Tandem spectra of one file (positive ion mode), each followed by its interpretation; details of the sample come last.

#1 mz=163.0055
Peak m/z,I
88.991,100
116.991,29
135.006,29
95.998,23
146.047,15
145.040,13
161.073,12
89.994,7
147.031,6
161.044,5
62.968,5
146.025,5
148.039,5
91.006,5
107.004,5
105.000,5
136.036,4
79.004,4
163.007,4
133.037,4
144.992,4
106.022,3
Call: Reads as metal adduct ion. Observed at 1.9 min.

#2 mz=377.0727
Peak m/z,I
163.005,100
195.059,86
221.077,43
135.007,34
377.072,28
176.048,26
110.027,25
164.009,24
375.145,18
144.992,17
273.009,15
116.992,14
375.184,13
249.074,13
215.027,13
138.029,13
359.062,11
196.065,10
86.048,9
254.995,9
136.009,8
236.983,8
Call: Precursor loses H2O to 359.062. Low-mass fragments fit 138.029 C5H4N3O2+. Formula: undetermined. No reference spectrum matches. Observed at 1.9 min.

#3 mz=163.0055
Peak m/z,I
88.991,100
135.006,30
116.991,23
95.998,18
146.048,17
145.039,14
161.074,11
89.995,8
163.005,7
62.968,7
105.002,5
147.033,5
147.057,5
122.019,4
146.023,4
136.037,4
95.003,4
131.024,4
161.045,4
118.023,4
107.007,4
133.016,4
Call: Reads as metal adduct ion. Observed at 1.9 min.

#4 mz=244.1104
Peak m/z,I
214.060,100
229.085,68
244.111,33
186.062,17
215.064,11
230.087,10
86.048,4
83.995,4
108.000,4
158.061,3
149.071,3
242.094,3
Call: Candidate ion formulas, none certain: C13H14N3O2+ (score 0.15, explains 53%). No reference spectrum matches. Observed at 1.9 min.

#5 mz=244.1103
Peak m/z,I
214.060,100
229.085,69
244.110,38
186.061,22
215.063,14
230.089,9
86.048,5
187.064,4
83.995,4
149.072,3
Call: Candidate ion formulas, none certain: C13H14N3O2+ (score 0.11, explains 48%). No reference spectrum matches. Observed at 2.0 min.

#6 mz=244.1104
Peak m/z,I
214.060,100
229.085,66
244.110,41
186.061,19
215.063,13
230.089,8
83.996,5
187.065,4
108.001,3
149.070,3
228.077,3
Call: Candidate ion formulas, none certain: C13H14N3O2+ (score 0.14, explains 50%). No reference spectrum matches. Observed at 2.0 min.

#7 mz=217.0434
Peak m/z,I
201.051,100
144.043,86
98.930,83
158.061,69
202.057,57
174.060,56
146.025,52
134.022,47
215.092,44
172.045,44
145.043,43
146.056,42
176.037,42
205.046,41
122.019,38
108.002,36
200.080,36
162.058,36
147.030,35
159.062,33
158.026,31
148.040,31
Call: Reads as inorganic or metal-containing ion. This scan alone may not settle the call. Observed at 2.1 min.

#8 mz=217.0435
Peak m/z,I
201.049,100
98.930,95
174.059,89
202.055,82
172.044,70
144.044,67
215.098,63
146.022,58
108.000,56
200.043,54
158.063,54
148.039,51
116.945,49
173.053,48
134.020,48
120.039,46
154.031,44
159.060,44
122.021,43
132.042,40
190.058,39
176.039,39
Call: Reads as inorganic or metal-containing ion. This scan alone may not settle the call. Observed at 2.1 min.

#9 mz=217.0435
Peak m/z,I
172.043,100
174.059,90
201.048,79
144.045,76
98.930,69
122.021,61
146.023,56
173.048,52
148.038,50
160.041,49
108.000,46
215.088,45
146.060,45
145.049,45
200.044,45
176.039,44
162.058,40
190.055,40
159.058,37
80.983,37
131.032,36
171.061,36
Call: Reads as inorganic or metal-containing ion. This scan alone may not settle the call. Observed at 2.2 min.

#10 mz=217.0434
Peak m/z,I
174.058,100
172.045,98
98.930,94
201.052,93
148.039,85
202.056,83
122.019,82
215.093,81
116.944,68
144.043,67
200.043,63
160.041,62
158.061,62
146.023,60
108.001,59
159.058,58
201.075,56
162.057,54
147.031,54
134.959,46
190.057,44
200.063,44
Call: Reads as inorganic or metal-containing ion. This scan alone may not settle the call. Observed at 2.2 min.

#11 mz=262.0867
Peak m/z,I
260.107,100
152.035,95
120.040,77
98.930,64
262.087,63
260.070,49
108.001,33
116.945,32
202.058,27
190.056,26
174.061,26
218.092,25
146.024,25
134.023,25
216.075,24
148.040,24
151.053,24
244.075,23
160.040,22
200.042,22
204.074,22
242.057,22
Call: Precursor loses H2O to 244.075. Formula: undetermined. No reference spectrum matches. Observed at 2.3 min.

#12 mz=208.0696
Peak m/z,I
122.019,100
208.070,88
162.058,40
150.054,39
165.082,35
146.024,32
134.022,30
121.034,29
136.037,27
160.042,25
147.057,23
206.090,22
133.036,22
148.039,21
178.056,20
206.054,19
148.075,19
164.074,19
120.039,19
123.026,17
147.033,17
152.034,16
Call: Precursor loses C2H5NO2 to 133.036. Formula: undetermined. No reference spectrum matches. Observed at 2.4 min.

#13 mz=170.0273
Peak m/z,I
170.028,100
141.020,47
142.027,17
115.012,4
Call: Likely calcium adduct ion: CaC9H8N+. Observed at 2.6 min.

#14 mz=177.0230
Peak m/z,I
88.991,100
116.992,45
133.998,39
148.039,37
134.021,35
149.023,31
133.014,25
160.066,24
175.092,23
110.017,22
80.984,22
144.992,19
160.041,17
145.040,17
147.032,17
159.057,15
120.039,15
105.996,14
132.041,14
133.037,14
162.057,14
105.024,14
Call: Likely calcium adduct ion: CaC5H12NOCl+. Observed at 2.6 min.

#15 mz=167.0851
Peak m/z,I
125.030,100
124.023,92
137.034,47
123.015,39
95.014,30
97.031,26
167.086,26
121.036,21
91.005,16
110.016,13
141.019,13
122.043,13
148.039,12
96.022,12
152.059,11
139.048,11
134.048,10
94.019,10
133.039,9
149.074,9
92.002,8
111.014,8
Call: Formula: undetermined. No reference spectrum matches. Observed at 2.9 min.

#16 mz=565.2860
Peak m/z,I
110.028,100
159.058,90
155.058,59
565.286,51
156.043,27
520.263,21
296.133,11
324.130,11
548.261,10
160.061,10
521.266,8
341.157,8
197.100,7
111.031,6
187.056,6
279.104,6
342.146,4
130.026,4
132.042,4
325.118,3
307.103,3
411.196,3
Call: Precursor loses CH3NO to 520.263. Candidate ion formulas, none certain: C31H41N4O4S+ (score 0.27, explains 93%). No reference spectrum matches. Observed at 3.0 min.

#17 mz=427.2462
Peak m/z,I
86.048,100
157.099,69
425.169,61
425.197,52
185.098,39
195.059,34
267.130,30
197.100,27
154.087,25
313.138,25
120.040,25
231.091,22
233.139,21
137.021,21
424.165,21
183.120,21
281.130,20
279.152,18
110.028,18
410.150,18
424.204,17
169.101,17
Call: Low-mass fragments fit 169.101 C13H13+, 154.087 C8H12NO2+. Formula: undetermined. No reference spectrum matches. Observed at 3.1 min.

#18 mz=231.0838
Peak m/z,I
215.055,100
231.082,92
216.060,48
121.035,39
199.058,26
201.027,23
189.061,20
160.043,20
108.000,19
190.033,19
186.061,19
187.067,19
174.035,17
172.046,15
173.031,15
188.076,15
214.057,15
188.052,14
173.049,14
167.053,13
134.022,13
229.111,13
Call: Precursor loses NH3 to 214.057, CH3NO to 186.061. Formula: undetermined. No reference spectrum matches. Observed at 3.1 min.

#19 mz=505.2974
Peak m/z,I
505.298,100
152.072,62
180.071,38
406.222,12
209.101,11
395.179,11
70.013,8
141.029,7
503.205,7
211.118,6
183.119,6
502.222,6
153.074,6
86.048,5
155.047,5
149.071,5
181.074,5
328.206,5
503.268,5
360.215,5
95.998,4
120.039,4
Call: Low-mass fragments fit 152.072 C8H10NO2+, 141.029 C5H5N2O3+. Formula: undetermined. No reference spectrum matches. Observed at 3.2 min.

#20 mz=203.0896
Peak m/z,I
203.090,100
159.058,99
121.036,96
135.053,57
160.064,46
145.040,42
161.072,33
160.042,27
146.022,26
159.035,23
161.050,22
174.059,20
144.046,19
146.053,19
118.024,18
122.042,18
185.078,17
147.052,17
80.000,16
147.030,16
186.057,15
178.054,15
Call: Precursor loses H2O to 185.078. Formula: undetermined. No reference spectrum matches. Observed at 3.8 min.

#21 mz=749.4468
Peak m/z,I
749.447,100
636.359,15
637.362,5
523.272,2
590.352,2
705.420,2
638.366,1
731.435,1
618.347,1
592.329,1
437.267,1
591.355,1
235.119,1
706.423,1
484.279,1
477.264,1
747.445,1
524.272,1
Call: Formula: undetermined. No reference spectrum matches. Observed at 4.4 min.

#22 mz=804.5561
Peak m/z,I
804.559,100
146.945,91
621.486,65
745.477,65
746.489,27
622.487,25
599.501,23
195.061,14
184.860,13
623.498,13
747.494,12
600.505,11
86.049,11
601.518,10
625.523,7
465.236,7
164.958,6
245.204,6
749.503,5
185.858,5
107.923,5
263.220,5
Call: Precursor loses C3H9N to 745.477. Formula: undetermined. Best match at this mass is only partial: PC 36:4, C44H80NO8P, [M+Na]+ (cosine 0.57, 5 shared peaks). Observed at 6.3 min.

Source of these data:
Species: Paenibacillus peoriae
Acquired on: impact HD
Sample metadata: extract: 50% methanol in water; time: day 4; material: ground coffee culture extract
Data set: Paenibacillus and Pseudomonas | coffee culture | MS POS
Keywords: Coffee, Microbial culture
